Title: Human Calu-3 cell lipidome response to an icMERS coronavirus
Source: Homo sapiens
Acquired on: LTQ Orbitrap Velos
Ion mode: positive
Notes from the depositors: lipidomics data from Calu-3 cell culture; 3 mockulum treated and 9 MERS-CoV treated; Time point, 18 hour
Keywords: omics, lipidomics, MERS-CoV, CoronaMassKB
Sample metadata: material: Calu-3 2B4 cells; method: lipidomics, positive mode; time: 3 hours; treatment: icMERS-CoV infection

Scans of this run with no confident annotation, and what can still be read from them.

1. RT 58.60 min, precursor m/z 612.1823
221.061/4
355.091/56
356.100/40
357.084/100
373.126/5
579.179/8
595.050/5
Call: Reads as siloxane background ion. This scan alone may not settle the call. Estimated probability 0.93.

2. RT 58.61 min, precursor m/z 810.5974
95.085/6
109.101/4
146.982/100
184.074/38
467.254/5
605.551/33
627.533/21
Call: By mass alone: 95.085 C7H11+. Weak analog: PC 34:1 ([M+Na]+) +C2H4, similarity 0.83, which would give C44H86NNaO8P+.

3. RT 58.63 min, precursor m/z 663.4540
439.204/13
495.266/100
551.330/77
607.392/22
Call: [M+H]+ of C42H63O4P; probably Tris(2,4-di-tert-butylphenyl)phosphate, CC(C)(C)c1ccc(OP(=O)(Oc2ccc(C(C)(C)C)cc2C(C)(C)C)Oc2ccc(C(C)(C)C)cc2C(C)(C)C)c(C(C)(C)C)c1 or a near isomer. Likely class: Organic phosphoric acids and derivatives. Estimated probability 0.75.
Fragment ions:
m/z 439.204 C26H32O4P+
m/z 495.266 C30H40O4P+
m/z 551.330 C34H48O4P+
m/z 607.392 C38H56O4P+
Possible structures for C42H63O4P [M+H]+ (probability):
40% Tris(2,4-di-tert-butylphenyl)phosphate, CC(C)(C)c1ccc(OP(=O)(Oc2ccc(C(C)(C)C)cc2C(C)(C)C)Oc2ccc(C(C)(C)C)cc2C(C)(C)C)c(C(C)(C)C)c1
4% tris(3,5-ditert-butylphenyl) phosphate, CC(C)(C)c1cc(OP(=O)(Oc2cc(C(C)(C)C)cc(C(C)(C)C)c2)Oc2cc(C(C)(C)C)cc(C(C)(C)C)c2)cc(C(C)(C)C)c1
56% none of these

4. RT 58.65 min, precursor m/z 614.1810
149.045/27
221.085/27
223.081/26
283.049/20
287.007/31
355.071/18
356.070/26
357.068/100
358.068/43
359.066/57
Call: Formula candidates: C29H32N3O10S+ (91% of fragment height).

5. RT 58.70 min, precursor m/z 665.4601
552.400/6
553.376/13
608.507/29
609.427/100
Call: Ion formula probably C42H64O4P+. The selected precursor is its M+2 isotope peak.

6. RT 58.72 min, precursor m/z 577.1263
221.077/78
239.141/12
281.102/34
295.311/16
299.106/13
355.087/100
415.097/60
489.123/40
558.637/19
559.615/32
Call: Reads as siloxane background ion. This scan alone may not settle the call. Estimated probability 0.93.

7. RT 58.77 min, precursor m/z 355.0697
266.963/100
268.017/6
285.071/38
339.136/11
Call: Reads as siloxane background ion. This scan alone may not settle the call. Estimated probability 0.93.

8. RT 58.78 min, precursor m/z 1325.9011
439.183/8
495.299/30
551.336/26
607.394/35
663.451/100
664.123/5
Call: Composition C84H127O8P2+; not identified further. This ion alone may not settle the call. Much of the strong signal is not assigned to this ion.

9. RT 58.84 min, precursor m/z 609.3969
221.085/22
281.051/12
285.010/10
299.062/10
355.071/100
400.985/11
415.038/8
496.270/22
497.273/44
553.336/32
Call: Precursor loses C4H8 to 553.336.

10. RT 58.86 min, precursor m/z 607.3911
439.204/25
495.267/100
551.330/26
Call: C38H56O4P+; most likely C38H55O4P as [M+H]+. No structure assigned. Likely class: Organic phosphoric acids and derivatives. Estimated probability 0.88.
Fragment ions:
m/z 439.204 C26H32O4P+
m/z 495.267 C30H40O4P+
m/z 551.330 C34H48O4P+
Possible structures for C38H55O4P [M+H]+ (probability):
16% CC(C)(C)c1ccc(OP(=O)(Oc2ccc(C(C)(C)C)cc2C(C)(C)C)Oc2ccc(C(C)(C)C)cc2C(C)(C)C)cc1 (in silico)
4% (2-tert-butylphenyl) bis(2,4-ditert-butylphenyl) phosphate, CC(C)(C)c1ccc(OP(=O)(Oc2ccccc2C(C)(C)C)Oc2ccc(C(C)(C)C)cc2C(C)(C)C)c(C(C)(C)C)c1
80% none of these

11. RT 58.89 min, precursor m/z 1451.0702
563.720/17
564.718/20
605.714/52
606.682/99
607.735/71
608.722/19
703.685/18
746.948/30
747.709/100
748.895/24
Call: Ion formula probably C79H154NO17P2+. Much of the strong signal is not assigned to this ion.

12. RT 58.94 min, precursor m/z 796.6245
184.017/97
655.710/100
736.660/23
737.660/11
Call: Ion formula probably C46H87NO7P+. This scan alone may not settle the call. Much of the strong signal is not assigned to this ion.

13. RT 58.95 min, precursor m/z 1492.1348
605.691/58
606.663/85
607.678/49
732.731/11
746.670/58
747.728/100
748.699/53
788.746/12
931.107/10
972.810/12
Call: Ion formula probably C82H161N2O16P2+. This ion alone may not settle the call. Much of the strong signal is not assigned to this ion.

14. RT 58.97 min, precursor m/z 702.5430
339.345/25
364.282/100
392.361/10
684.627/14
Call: Composition C39H77NO7P+; not identified further. This scan alone may not settle the call.

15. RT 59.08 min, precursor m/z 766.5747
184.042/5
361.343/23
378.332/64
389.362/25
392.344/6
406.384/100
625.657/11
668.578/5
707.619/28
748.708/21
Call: Ion formula probably C44H81NO7P+.

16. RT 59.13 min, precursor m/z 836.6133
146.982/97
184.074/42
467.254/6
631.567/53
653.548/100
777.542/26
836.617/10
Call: C46H88NNaO8P+; most likely C46H88NO8P as [M+Na]+. No structure assigned. Likely class: Glycerophospholipids. This scan alone may not settle the call. Estimated probability 0.81.
Fragment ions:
m/z 146.982 C2H5NaO4P+
m/z 467.254 C23H41NaO6P+
m/z 777.542 C43H79NaO8P+
m/z 836.617 C46H88NNaO8P+ precursor

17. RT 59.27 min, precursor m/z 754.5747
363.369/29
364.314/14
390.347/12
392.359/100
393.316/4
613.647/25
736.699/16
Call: Composition C43H81NO7P+; not identified further. This scan alone may not settle the call.

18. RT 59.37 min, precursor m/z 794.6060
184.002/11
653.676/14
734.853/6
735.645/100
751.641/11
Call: Ion formula probably C46H85NO7P+. Much of the strong signal is not assigned to this ion.

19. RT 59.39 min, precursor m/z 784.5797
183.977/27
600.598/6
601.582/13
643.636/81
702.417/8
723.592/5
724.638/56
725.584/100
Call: Tentatively the lipid PC 34:0 (C42H84NO8P, [M+Na]+). This ion alone may not settle the call. Estimated probability 0.61.
Fragment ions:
m/z 725.584 C41H83NaO6P+

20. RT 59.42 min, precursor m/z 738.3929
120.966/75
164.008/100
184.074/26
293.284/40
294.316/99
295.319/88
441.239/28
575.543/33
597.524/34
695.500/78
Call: Unknown.

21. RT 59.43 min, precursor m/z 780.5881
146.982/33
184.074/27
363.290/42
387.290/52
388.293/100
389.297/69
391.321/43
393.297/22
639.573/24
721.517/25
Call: Ion formula probably C45H83NO7P+. This scan alone may not settle the call. Estimated probability 0.67.
Fragment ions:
m/z 184.074 C5H15NO4P+
m/z 363.290 C23H39O3+
m/z 387.290 C25H39O3+
m/z 391.321 C25H43O3+
m/z 639.573 C43H75O3+
m/z 721.517 C42H74O7P+

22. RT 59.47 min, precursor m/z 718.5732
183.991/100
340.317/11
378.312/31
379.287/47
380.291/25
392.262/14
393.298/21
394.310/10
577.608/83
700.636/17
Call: Ion formula probably C40H81NO7P+. This scan alone may not settle the call.

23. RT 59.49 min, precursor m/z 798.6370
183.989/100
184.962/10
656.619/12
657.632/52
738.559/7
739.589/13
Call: Ion formula probably C46H89NO7P+. This scan alone may not settle the call.

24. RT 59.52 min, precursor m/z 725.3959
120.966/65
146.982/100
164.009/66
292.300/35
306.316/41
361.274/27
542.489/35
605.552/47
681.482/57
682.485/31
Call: Unknown.

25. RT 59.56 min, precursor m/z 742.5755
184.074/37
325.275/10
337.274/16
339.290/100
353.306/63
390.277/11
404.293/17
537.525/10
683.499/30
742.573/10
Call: Ion formula probably C42H81NO7P+.
Fragment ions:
m/z 184.074 C5H15NO4P+
m/z 325.275 C20H37O3+
m/z 337.274 C21H37O3+
m/z 339.290 C21H39O3+
m/z 353.306 C22H41O3+
m/z 390.277 C20H41NO4P+
m/z 404.293 C21H43NO4P+
m/z 537.525 C35H69O3+
m/z 742.573 C42H81NO7P+ precursor

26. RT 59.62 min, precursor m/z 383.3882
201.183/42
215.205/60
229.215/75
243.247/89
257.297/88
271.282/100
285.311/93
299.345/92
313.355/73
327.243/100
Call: Ion formula probably C25H51O2+. This scan alone may not settle the call. Much of the strong signal is not assigned to this ion.

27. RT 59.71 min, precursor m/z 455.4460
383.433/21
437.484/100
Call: Ion formula probably C29H59O3+. This scan alone may not settle the call. Much of the strong signal is not assigned to this ion.

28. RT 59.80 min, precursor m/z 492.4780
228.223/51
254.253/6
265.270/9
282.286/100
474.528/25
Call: Composition C32H62NO2+; not identified further. This scan alone may not settle the call. Much of the strong signal is not assigned to this ion.

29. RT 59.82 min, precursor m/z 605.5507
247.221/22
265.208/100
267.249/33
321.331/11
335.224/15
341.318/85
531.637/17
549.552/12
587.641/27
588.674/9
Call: Composition C39H73O4+; not identified further. This scan alone may not settle the call.

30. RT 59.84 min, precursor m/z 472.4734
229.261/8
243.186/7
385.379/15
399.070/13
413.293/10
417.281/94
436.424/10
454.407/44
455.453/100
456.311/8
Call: Ion formula probably C29H62NO3+. This scan alone may not settle the call.

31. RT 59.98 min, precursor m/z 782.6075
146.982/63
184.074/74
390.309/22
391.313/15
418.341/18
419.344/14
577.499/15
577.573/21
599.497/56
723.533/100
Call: Ion formula probably C45H85NO7P+. This scan alone may not settle the call. Estimated probability 0.69.
Fragment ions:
m/z 184.074 C5H15NO4P+
m/z 577.573 C42H73+
m/z 723.533 C42H76O7P+

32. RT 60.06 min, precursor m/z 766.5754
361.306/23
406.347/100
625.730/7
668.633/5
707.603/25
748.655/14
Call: Composition C44H81NO7P+; not identified further. Likely class: Glycerophospholipids. This scan alone may not settle the call. Estimated probability 0.98.
Fragment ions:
m/z 406.347 C29H44N+

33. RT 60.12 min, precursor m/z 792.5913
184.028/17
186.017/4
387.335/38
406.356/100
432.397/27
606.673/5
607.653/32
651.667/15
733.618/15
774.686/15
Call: Tentatively the lipid PC 38:4 (C46H84NO8P, [M+H-H2O]+). This scan alone may not settle the call. Estimated probability 0.69.
Fragment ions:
m/z 184.028 C8H9O3P+•
m/z 186.017 C3H9NO6P+

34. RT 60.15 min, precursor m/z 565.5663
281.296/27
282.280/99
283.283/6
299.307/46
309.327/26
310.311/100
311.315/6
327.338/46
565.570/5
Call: [M+H]+ of C36H72N2O2; probably N-[2-(hexadecanoylamino)ethyl]octadecanamide, CCCCCCCCCCCCCCCCCC(=O)NCCNC(=O)CCCCCCCCCCCCCCC or a near isomer. Likely class: Fatty Acyls. Estimated probability 0.73.
Fragment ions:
m/z 281.296 C18H37N2+
m/z 282.280 C18H36NO+
m/z 299.307 C18H39N2O+
m/z 309.327 C20H41N2+
m/z 310.311 C20H40NO+
m/z 327.338 C20H43N2O+
m/z 565.570 C36H73N2O2+ precursor
Possible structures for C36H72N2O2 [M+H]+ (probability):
73% N-[2-(hexadecanoylamino)ethyl]octadecanamide, CCCCCCCCCCCCCCCCCC(=O)NCCNC(=O)CCCCCCCCCCCCCCC
27% none of these
